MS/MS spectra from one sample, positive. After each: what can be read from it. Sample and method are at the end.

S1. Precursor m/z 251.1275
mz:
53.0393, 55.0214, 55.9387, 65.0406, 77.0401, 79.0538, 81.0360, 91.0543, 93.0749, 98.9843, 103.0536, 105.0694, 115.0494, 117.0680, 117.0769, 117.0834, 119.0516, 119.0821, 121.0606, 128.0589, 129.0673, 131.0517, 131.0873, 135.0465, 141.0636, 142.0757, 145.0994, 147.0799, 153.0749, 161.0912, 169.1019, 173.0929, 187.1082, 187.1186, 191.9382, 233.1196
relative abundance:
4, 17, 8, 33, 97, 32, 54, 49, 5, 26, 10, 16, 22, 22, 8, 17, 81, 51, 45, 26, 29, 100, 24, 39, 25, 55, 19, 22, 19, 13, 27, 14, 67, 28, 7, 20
Likely formula C14H18O4 ([M+H]+, ion C14H19O4+). Much of the strong signal is not assigned to this ion. RT = 21.9 min

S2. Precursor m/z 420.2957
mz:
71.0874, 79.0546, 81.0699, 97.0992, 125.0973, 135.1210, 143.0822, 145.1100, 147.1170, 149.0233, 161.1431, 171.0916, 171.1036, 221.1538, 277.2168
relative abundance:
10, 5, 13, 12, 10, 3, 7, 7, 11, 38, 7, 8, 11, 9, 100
By mass alone: 147.1170 C11H15+, 125.0973 C8H13O+, 81.0699 C6H9+, 79.0546 C6H7+. No formula scored well. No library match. RT = 22.0 min

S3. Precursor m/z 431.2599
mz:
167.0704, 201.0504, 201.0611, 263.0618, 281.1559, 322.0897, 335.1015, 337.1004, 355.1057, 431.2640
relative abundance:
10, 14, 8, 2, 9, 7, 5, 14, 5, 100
Tentative composition C20H40NaO8+. Another ion of the same compound would help confirm this. RT = 22.0 min

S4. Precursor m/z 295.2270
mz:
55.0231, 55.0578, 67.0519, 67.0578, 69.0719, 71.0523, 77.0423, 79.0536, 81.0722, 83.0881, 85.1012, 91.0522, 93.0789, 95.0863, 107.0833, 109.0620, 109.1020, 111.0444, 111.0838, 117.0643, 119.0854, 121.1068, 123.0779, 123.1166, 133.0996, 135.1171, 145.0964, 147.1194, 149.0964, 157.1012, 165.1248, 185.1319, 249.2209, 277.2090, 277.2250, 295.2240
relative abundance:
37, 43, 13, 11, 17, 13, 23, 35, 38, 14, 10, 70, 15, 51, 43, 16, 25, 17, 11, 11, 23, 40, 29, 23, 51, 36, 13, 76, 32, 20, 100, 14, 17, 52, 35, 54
By mass alone: 135.1171 C10H15+, 123.1166 C9H15+, 119.0854 C9H11+, 109.1020 C8H13+, 95.0863 C7H11+, 85.1012 C6H13+. No formula scored well. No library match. RT = 22.0 min

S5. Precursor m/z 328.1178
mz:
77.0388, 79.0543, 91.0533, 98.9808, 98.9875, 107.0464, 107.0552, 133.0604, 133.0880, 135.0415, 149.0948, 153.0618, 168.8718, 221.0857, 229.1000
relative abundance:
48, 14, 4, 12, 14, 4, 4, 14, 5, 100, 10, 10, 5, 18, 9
Tentative composition C18H18NO5+. Much of the strong signal is not assigned to this ion. RT = 22.0 min

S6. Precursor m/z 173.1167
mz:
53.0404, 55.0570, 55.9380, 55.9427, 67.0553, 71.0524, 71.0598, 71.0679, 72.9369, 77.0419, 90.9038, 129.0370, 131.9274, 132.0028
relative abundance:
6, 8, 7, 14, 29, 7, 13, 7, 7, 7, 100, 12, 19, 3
Tentative composition C9H17O3+. This scan alone may not settle the call. Much of the strong signal is not assigned to this ion. RT = 22.1 min

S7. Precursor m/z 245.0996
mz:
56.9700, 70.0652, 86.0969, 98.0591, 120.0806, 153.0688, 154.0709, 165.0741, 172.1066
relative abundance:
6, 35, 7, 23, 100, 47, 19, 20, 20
By mass alone: 120.0806 C8H10N+, 86.0969 C5H12N+, 70.0652 C4H8N+. Possible markers: 120.0806 (phenylalanine immonium), 70.0652 (proline immonium). No formula scored well. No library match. RT = 22.1 min

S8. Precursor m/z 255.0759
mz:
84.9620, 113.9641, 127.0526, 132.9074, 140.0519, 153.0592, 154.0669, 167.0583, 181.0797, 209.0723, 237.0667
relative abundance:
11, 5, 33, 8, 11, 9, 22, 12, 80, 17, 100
Precursor loses H2O to 237.0667, CH2O2 to 209.0723. No formula scored well. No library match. RT = 22.1 min

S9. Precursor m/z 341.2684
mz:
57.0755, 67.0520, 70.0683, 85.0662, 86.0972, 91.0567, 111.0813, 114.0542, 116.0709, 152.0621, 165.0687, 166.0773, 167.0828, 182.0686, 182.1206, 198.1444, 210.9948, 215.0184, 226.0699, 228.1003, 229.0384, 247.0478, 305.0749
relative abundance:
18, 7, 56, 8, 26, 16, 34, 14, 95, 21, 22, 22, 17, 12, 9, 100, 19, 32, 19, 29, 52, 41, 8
By mass alone: 116.0709 C5H10NO2+, 111.0813 C7H11O+, 86.0972 C5H12N+, 85.0662 C5H9O+. Possible markers: 86.0972 (leucine or isoleucine immonium). No formula scored well. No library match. RT = 22.1 min

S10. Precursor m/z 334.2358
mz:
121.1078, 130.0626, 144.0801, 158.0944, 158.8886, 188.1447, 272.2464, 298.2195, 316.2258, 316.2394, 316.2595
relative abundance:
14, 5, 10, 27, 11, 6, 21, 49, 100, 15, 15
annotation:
-, -, C10H10N+, -, -, C13H18N+, -, -, C20H30NO2+ loss of H2O, -, -
Tentative composition C20H32NO3+. (p = 0.76). RT = 22.2 min

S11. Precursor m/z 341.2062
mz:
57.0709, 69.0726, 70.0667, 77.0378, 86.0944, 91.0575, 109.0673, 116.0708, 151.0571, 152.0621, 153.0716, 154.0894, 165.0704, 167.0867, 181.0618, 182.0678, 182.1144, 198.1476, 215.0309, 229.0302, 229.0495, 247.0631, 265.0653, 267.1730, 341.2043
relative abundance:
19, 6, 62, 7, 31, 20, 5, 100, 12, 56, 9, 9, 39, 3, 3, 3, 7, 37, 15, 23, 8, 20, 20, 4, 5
By mass alone: 116.0708 C5H10NO2+, 57.0709 C4H9+. No formula scored well. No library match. RT = 22.2 min

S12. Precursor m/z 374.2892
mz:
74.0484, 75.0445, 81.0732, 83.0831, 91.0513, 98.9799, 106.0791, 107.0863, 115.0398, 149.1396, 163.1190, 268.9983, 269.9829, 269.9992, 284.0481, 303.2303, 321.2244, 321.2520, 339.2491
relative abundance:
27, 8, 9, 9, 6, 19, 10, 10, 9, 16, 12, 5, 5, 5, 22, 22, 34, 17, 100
By mass alone: 149.1396 C5H17N4O+, 115.0398 C5H7O3+, 107.0863 C8H11+, 75.0445 C3H7O2+. No formula scored well. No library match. RT = 22.3 min

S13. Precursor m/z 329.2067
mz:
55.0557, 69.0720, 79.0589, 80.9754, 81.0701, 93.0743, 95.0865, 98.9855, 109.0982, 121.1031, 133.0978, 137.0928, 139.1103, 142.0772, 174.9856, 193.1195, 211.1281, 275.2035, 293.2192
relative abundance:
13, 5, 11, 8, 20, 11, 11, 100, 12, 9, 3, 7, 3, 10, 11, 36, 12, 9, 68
By mass alone: 95.0865 C7H11+, 81.0701 C6H9+. No formula scored well. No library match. RT = 22.3 min

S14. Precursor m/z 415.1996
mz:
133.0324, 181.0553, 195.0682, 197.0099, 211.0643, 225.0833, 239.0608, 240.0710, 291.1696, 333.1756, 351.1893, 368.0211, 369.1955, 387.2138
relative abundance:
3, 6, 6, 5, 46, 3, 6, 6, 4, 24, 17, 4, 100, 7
Precursor loses CH2O2 to 369.1955. Candidate ion formulas, none certain: C18H31N4O5S+ (score 0.10, explains 84%). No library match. RT = 22.3 min

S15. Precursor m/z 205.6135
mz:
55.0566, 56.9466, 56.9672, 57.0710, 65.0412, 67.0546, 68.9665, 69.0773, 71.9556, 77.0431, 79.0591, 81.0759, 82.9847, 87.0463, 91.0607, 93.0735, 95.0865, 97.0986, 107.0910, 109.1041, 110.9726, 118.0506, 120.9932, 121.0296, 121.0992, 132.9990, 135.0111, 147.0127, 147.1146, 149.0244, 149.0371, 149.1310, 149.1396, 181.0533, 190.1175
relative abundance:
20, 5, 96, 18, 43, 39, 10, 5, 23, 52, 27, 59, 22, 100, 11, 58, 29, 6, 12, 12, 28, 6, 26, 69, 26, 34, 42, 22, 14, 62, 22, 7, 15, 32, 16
No formula scored well. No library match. RT = 22.3 min

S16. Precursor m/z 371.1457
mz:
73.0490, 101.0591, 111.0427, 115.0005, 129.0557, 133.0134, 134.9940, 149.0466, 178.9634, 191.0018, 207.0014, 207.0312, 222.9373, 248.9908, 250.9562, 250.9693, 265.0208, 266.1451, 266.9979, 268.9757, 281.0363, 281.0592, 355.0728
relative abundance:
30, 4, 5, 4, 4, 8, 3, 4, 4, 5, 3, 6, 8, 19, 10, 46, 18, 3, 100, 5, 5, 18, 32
Reads as siloxane background ion. (p = 0.95). RT = 22.3 min

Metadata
Source given for the study: vinegar
MS platform: Agilent 5977B,  TripleTOF5600
Material: commercial vinegar
Data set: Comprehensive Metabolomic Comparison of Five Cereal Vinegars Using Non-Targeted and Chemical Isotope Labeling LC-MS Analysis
